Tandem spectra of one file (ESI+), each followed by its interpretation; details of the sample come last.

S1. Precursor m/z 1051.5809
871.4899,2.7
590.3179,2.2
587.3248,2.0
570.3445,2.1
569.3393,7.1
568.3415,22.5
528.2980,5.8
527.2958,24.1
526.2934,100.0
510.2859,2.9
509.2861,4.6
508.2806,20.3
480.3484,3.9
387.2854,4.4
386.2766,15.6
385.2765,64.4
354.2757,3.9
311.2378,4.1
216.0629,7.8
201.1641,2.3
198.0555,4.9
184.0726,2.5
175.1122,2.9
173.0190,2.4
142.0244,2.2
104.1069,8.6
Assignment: Ion formula probably C54H89N2O14P2+. Some main peaks are unassigned, so the spectrum may be mixed. It comes off at 409 s.

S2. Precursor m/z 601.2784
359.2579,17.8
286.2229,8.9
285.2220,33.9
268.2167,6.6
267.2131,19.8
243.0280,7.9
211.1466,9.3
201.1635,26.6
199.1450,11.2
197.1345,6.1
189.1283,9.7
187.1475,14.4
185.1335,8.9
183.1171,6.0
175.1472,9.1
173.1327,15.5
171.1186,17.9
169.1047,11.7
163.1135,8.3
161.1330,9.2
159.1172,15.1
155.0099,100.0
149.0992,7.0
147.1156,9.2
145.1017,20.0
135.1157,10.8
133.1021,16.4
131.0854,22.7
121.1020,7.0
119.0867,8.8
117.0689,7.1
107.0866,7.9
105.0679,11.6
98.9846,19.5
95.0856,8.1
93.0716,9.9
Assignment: Ion formula probably C29H46O11P+. Confidence 0.68. It comes off at 381 s.
Peak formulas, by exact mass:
95.0856: C7H11+
98.9846: H4O4P+
107.0866: C8H11+
119.0867: C9H11+
121.1020: C9H13+
131.0854: C10H11+
133.1021: C10H13+
145.1017: C11H13+
155.0099: C3H8O5P+
159.1172: C12H15+
161.1330: C12H17+
173.1327: C13H17+
183.1171: C14H15+
185.1335: C14H17+
189.1283: C13H17O+
201.1635: C15H21+
211.1466: C9H24O3P+
243.0280: C6H12O8P+
285.2220: C20H29O+
359.2579: C23H35O3+

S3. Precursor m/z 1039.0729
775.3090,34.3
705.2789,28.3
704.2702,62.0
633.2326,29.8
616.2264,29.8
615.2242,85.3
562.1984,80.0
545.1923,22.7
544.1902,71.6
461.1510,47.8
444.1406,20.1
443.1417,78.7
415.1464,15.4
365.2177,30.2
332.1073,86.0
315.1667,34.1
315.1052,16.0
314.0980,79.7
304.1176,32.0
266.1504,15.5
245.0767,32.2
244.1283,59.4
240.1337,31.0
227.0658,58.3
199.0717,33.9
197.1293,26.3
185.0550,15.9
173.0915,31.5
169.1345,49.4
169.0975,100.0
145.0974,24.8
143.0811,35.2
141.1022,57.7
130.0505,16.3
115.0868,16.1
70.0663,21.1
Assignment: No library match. No formula scored well. Small ions: 169.1345 C9H17N2O+, 169.0975 C8H13N2O2+, 145.0974 C6H13N2O2+, 130.0505 C5H8NO3+, 115.0868 C5H11N2O+. It comes off at 280 s.

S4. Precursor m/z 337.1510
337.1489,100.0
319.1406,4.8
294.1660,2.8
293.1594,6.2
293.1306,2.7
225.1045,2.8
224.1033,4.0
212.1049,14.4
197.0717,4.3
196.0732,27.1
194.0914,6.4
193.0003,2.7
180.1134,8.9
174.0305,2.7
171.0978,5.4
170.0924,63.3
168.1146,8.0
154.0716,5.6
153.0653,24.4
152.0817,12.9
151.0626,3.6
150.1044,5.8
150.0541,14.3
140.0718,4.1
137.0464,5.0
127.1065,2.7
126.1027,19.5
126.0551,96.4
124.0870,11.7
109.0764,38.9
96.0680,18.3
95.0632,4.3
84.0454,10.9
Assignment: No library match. Formula candidates: C15H21N4O5+ 0.57. The first would be C15H20N4O5 as [M+H]+. If C15H21N4O5+: peaks explained: 319.1406 C15H19N4O4+, 224.1033 C10H14N3O3+, 197.0717 C12H9N2O+, 196.0732 C8H10N3O3+, 180.1134 C9H14N3O+, 170.0924 C7H12N3O2+, 152.0817 C7H10N3O+, 140.0718 C7H10NO2+, 137.0464 C5H5N4O+, 126.1027 C6H12N3+, 126.0551 C6H8NO2+, 124.0870 C6H10N3+, 109.0764 C6H9N2+, 84.0454 C4H6NO+. It comes off at 21 s.

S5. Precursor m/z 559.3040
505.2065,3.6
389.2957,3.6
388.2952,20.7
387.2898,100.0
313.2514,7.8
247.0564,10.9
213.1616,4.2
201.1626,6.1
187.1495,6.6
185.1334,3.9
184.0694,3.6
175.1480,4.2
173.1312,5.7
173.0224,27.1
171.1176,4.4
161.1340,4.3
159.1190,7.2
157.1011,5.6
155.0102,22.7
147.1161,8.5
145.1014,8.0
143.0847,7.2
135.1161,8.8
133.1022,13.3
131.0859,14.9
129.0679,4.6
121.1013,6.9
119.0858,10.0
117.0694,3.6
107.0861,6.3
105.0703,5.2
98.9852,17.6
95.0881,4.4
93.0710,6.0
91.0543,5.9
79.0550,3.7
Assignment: Tentatively the lipid LPG 22:5 (C28H47O9P, [M+H]+). Confidence 0.65. It comes off at 425 s.
Peak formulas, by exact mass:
91.0543: C7H7+
93.0710: C7H9+
98.9852: H4O4P+
105.0703: C8H9+
107.0861: C8H11+
119.0858: C9H11+
121.1013: C9H13+
131.0859: C10H11+
133.1022: C10H13+
145.1014: C11H13+
155.0102: C3H8O5P+
157.1011: C12H13+
161.1340: C12H17+
171.1176: C13H15+
173.0224: C3H10O6P+
175.1480: C13H19+
187.1495: C14H19+
387.2898: C25H39O3+

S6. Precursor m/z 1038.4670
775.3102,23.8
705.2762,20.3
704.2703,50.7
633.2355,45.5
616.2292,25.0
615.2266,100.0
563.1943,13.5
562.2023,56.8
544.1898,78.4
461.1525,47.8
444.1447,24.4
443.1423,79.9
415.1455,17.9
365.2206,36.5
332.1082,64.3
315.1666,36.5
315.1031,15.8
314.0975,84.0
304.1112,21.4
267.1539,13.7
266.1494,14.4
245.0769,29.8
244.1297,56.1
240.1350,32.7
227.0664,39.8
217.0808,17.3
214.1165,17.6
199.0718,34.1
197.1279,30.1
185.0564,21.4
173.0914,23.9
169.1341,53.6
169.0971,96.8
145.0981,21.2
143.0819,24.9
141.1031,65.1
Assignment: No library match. No formula scored well. Small ions: 169.1341 C9H17N2O+, 145.0981 C6H13N2O2+, 143.0819 C6H11N2O2+, 141.1031 C7H13N2O+. It comes off at 281 s.

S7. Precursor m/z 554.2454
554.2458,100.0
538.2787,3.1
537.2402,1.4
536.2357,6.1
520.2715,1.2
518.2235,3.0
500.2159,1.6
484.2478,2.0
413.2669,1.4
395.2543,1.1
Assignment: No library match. No formula scored well. Precursor loses H2O to 536.2357, 2 H2O to 518.2235. It comes off at 296 s.

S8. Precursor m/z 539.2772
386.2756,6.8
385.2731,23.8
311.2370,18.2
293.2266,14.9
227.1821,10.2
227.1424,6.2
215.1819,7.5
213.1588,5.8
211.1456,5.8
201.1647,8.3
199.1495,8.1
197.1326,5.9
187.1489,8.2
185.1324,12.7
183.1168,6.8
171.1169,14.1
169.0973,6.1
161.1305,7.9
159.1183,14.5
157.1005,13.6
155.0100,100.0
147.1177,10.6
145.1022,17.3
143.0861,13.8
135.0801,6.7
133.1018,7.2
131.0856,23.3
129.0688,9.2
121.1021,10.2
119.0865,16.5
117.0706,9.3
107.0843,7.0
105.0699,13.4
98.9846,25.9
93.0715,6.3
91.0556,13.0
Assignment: Tentatively the lipid LPG 22:6 (C28H45O9P, [M+H-H2O]+). Another ion of the same compound would help confirm this. Confidence 0.54. It comes off at 415 s.
Peak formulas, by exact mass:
98.9846: H4O4P+
105.0699: C8H9+
117.0706: C9H9+
119.0865: C9H11+
121.1021: C9H13+
131.0856: C10H11+
133.1018: C10H13+
135.0801: C9H11O+
143.0861: C11H11+
145.1022: C11H13+
147.1177: C11H15+
155.0100: C3H8O5P+
159.1183: C12H15+
171.1169: C13H15+
183.1168: C14H15+
185.1324: C14H17+
187.1489: C14H19+
197.1326: C15H17+
199.1495: C15H19+
201.1647: C15H21+
211.1456: C9H24O3P+
227.1424: C9H24O4P+
293.2266: C22H29+
311.2370: C22H31O+

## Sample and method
Source given for the study: food metagenome
Mass spectrometer: maXis
Method: dilution 5x
Material: kaplin smelt 18
Study: GFOP - subsets - Qemistree
Keywords: food, global foodomics
Accession: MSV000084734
